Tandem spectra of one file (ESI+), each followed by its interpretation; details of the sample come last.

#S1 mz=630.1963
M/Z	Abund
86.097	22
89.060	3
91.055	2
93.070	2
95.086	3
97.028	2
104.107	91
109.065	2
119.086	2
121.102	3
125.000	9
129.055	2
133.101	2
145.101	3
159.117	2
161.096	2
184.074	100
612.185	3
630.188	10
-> Fragments with one fitting formula: 104.107 C5H14NO+, 86.097 C5H12N+. Formula candidates: C27H37NO14P+ (97% of fragment height). Elutes at 9.6 min.

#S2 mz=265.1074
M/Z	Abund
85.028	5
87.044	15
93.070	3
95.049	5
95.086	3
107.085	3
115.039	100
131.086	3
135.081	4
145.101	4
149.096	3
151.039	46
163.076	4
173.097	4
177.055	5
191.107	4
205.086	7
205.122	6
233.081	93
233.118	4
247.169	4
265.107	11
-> Ion C14H17O5+, likely [M+H]+ of C14H16O5; structure open. Estimated probability 0.71. Elutes at 9.4 min.
Peaks:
265.107 precursor
233.081 C13H13O4+
205.086 C12H13O3+
191.107 C12H15O2+
177.055 C10H9O3+
173.097 C12H13O+
163.076 C10H11O2+
151.039 C8H7O3+
145.101 C11H13+
135.081 C9H11O+
115.039 C5H7O3+
95.049 C6H7O+
87.044 C4H7O2+
85.028 C4H5O2+

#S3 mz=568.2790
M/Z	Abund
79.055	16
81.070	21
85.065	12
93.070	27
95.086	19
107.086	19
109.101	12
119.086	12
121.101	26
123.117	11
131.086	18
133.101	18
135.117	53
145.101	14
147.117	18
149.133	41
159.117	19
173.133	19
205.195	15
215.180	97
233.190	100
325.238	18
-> A weak lead: SQMG 16:3, C25H42O11S, [M+NH4]+. Estimated probability 0.73. Elutes at 9.4 min.
Peaks:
325.238 C19H33O4+
233.190 C16H25O+
215.180 C16H23+
205.195 C15H25+
173.133 C13H17+
159.117 C12H15+
149.133 C11H17+
147.117 C11H15+
145.101 C11H13+
135.117 C10H15+
133.101 C10H13+
131.086 C10H11+
123.117 C9H15+
121.101 C9H13+
119.086 C9H11+
109.101 C8H13+
107.086 C8H11+
95.086 C7H11+
93.070 C7H9+
85.065 C5H9O+
81.070 C6H9+
79.055 C6H7+

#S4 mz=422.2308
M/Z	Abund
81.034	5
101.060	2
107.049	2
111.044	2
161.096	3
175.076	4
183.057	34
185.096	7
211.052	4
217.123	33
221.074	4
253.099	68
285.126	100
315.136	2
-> Best ion formula, uncertain: C21H37KNO5+. This ion alone may not settle the call. Much of the strong signal is not assigned to this ion. Elutes at 9.8 min.

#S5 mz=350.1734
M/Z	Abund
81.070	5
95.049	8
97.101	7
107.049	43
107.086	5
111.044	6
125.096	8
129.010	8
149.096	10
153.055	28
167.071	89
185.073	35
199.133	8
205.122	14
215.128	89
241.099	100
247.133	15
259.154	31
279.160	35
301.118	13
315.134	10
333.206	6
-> Fragments with one fitting formula: 167.071 C9H11O3+, 153.055 C8H9O3+, 149.096 C10H13O+, 125.096 C8H13O+, 111.044 C6H7O2+, 107.086 C8H11+, 107.049 C7H7O+, 97.101 C7H13+, 95.049 C6H7O+, 81.070 C6H9+. Elutes at 9.3 min.

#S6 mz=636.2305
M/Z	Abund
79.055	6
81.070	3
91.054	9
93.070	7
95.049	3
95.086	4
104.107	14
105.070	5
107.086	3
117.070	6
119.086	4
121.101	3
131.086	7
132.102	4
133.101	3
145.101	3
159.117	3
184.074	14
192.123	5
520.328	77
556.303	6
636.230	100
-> Fragments with one fitting formula: 132.102 C6H14NO2+, 131.086 C10H11+, 119.086 C9H11+, 117.070 C9H9+, 105.070 C8H9+, 104.107 C5H14NO+, 95.086 C7H11+, 93.070 C7H9+, 91.054 C7H7+, 79.055 C6H7+. Elutes at 9.6 min.

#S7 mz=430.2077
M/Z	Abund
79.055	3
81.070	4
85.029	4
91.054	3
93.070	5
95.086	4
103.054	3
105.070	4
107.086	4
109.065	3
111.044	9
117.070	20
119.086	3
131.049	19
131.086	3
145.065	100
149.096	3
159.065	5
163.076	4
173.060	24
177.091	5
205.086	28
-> Best ion formula, uncertain: C20H32NO9+. Estimated probability 0.81. Elutes at 9.5 min.
Peaks:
205.086 C12H13O3+
177.091 C11H13O2+
173.060 C11H9O2+
159.065 C7H11O4+
145.065 C10H9O+
131.049 C9H7O+
117.070 C9H9+
111.044 C6H7O2+
105.070 C8H9+
93.070 C7H9+
85.029 C4H5O2+

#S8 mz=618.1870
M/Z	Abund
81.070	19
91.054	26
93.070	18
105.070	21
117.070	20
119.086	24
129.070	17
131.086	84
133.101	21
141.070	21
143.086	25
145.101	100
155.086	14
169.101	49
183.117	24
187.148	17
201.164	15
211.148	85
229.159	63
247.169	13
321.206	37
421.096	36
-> Formula candidates: C22H36NO19+ (95% of fragment height). Under C22H36NO19+: fragment formulas: 321.206 C19H29O4+, 247.169 C16H23O2+, 229.159 C16H21O+, 211.148 C16H19+, 201.164 C15H21+, 187.148 C14H19+, 183.117 C14H15+, 169.101 C13H13+, 155.086 C12H11+, 145.101 C11H13+, 143.086 C11H11+, 141.070 C11H9+, 133.101 C10H13+, 131.086 C10H11+, 129.070 C10H9+, 119.086 C9H11+, 117.070 C9H9+, 105.070 C8H9+, 93.070 C7H9+, 91.054 C7H7+, 81.070 C6H9+. Elutes at 9.4 min.

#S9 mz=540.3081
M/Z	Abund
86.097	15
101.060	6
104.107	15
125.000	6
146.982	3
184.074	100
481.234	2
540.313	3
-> Best ion formula, uncertain: C26H48NNaO7P+. Estimated probability 0.63. Elutes at 9.6 min.
Peaks:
540.313 precursor
104.107 C5H14NO+
101.060 C5H9O2+
86.097 C5H12N+

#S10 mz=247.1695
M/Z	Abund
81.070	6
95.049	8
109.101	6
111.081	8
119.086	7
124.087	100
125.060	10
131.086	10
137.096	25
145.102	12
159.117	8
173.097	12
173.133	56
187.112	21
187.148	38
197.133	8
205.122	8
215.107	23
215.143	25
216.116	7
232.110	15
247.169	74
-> Ion formula C16H23O2+; adduct and structure open. Estimated probability 0.99. Elutes at 9.4 min.
Peaks:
247.169 precursor
215.143 C15H19O+
205.122 C13H17O2+
197.133 C15H17+
187.148 C14H19+
187.112 C13H15O+
173.133 C13H17+
173.097 C12H13O+
159.117 C12H15+
145.102 C11H13+
137.096 C9H13O+
131.086 C10H11+
125.060 C7H9O2+
119.086 C9H11+
111.081 C7H11O+
109.101 C8H13+
95.049 C6H7O+
81.070 C6H9+

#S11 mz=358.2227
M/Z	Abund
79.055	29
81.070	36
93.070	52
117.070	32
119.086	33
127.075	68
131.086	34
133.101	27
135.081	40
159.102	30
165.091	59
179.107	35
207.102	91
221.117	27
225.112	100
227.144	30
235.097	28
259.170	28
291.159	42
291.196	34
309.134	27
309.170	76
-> Best ion formula, uncertain: C18H32NO6+. Estimated probability 0.56. Elutes at 9.3 min.
Peaks:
309.170 C17H25O5+
291.159 C17H23O4+
259.170 C17H23O2+
227.144 C16H19O+
225.112 C12H17O4+
179.107 C11H15O2+
165.091 C10H13O2+
159.102 C8H15O3+
135.081 C9H11O+
133.101 C10H13+
131.086 C10H11+
127.075 C7H11O2+
119.086 C9H11+
117.070 C9H9+
93.070 C7H9+
81.070 C6H9+
79.055 C6H7+

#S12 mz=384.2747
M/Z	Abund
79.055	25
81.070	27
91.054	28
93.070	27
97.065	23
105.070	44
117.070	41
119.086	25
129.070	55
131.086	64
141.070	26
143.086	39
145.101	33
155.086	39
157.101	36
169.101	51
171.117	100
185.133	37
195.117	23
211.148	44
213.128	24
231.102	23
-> Ion C21H38NO5+, likely [M+NH4]+ of C21H34O5; structure open. Estimated probability 0.82. Elutes at 9.9 min.
Peaks:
211.148 C16H19+
195.117 C15H15+
185.133 C14H17+
171.117 C13H15+
169.101 C13H13+
157.101 C12H13+
155.086 C12H11+
145.101 C11H13+
143.086 C11H11+
141.070 C11H9+
131.086 C10H11+
129.070 C10H9+
119.086 C9H11+
117.070 C9H9+
105.070 C8H9+
97.065 C6H9O+
93.070 C7H9+
91.054 C7H7+
81.070 C6H9+
79.055 C6H7+

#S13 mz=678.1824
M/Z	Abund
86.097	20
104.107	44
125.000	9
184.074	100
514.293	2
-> Fragments with one fitting formula: 104.107 C5H14NO+, 86.097 C5H12N+. Elutes at 9.6 min.

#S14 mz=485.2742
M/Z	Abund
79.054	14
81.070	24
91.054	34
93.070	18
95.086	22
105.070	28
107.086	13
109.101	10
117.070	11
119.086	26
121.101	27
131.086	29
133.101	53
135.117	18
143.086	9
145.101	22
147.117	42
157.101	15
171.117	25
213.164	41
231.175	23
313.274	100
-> A weak lead: MGMG 16:4, C25H40O9, [M+H]+. This scan alone may not settle the call. Estimated probability 0.56. Elutes at 9.1 min.
Peaks:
313.274 C19H37O3+
231.175 C16H23O+
213.164 C16H21+
171.117 C13H15+
157.101 C12H13+
147.117 C11H15+
145.101 C11H13+
143.086 C11H11+
135.117 C10H15+
133.101 C10H13+
131.086 C10H11+
121.101 C9H13+
119.086 C9H11+
117.070 C9H9+
109.101 C8H13+
107.086 C8H11+
105.070 C8H9+
95.086 C7H11+
93.070 C7H9+
91.054 C7H7+
81.070 C6H9+
79.054 C6H7+

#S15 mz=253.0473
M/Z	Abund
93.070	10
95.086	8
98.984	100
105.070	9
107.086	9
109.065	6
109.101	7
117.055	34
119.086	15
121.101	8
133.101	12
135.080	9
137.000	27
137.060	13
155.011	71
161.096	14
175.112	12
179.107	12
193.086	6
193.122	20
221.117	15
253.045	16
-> Fragments with one fitting formula: 117.055 C5H9O3+, 109.065 C7H9O+, 95.086 C7H11+, 93.070 C7H9+. Formula candidates: C8H14O7P+ (58% of fragment height). Elutes at 9.3 min.

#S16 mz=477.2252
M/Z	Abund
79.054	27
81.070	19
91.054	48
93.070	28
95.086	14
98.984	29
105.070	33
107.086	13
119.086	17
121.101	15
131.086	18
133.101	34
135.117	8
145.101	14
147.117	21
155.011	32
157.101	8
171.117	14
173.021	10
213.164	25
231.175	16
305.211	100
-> Likely the lipid LPG 16:4 (C22H37O9P, [M+H]+). Estimated probability 0.83. Elutes at 9.1 min.
Peaks:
305.211 C19H29O3+
231.175 C16H23O+
213.164 C16H21+
173.021 C3H10O6P+
171.117 C13H15+
157.101 C12H13+
155.011 C3H8O5P+
147.117 C11H15+
145.101 C11H13+
135.117 C10H15+
133.101 C10H13+
131.086 C10H11+
121.101 C9H13+
119.086 C9H11+
107.086 C8H11+
105.070 C8H9+
98.984 H4O4P+
95.086 C7H11+
93.070 C7H9+
91.054 C7H7+
81.070 C6H9+
79.054 C6H7+

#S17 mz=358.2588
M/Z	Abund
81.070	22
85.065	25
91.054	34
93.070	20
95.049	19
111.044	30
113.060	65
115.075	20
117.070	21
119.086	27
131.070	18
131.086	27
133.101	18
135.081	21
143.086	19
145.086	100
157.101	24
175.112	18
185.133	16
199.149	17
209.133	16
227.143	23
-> Ion C19H36NO5+, likely [M+NH4]+ of C19H32O5; structure open. Estimated probability 0.78. Elutes at 9.5 min.
Peaks:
227.143 C16H19O+
185.133 C14H17+
175.112 C12H15O+
157.101 C12H13+
145.086 C7H13O3+
143.086 C11H11+
135.081 C9H11O+
133.101 C10H13+
131.086 C10H11+
131.070 C6H11O3+
119.086 C9H11+
117.070 C9H9+
115.075 C6H11O2+
113.060 C6H9O2+
111.044 C6H7O2+
95.049 C6H7O+
93.070 C7H9+
91.054 C7H7+
85.065 C5H9O+
81.070 C6H9+

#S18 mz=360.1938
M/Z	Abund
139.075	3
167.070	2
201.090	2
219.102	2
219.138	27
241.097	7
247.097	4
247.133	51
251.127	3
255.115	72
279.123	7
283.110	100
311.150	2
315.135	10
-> Formula candidates: C17H31NO5P+ (90% of fragment height). If right, neutral C17H30NO5P, [M+H]+. Under C17H31NO5P+: peaks explained: 315.135 C15H24O5P+, 283.110 C14H20O4P+, 255.115 C13H20O3P+, 219.138 C14H19O2+. Elutes at 9.0 min.

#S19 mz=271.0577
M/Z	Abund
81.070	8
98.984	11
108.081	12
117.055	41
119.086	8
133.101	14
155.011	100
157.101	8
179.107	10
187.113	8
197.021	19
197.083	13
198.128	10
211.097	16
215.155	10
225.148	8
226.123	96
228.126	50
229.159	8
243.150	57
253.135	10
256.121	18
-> Fragments with one fitting formula: 119.086 C9H11+, 117.055 C5H9O3+, 108.081 C7H10N+, 81.070 C6H9+. Elutes at 9.1 min.

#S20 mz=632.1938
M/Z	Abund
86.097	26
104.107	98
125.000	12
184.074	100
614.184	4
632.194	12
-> Fragments with one fitting formula: 104.107 C5H14NO+, 86.097 C5H12N+. Formula candidates: C23H39NO17P+ (92% of fragment height). Elutes at 9.6 min.

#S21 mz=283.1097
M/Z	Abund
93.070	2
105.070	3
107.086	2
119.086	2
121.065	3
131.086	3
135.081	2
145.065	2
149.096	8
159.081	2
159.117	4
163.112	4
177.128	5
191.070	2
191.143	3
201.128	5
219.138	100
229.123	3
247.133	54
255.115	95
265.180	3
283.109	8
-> Best ion formula, uncertain: C15H20ClO3+. Estimated probability 0.84. Elutes at 9.0 min.
Peaks:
283.109 precursor
255.115 C14H20ClO2+
247.133 C15H19O3+
219.138 C14H19O2+
201.128 C14H17O+
177.128 C12H17O+
149.096 C10H13O+

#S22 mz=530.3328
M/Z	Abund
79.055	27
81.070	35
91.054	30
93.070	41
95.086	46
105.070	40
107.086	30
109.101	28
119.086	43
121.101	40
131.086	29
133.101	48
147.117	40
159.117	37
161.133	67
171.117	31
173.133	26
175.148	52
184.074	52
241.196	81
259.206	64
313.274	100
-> Formula candidates: C27H48NO9+ (100% of fragment height). Under C27H48NO9+: main product ions: 313.274 C19H37O3+, 259.206 C18H27O+, 241.196 C18H25+, 175.148 C13H19+, 173.133 C13H17+, 171.117 C13H15+, 161.133 C12H17+, 159.117 C12H15+, 147.117 C11H15+, 133.101 C10H13+, 131.086 C10H11+, 121.101 C9H13+, 119.086 C9H11+, 109.101 C8H13+, 107.086 C8H11+, 105.070 C8H9+, 95.086 C7H11+, 93.070 C7H9+, 91.054 C7H7+, 81.070 C6H9+, 79.055 C6H7+. Elutes at 9.7 min.

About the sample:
Source given for the study: Ocean Environmental Samples
MS platform: Q Exactive
Method: Q Exactive
Study: 220420 EcoHABMBARI0421 EnvMetabOrbi
Keywords: Ocean
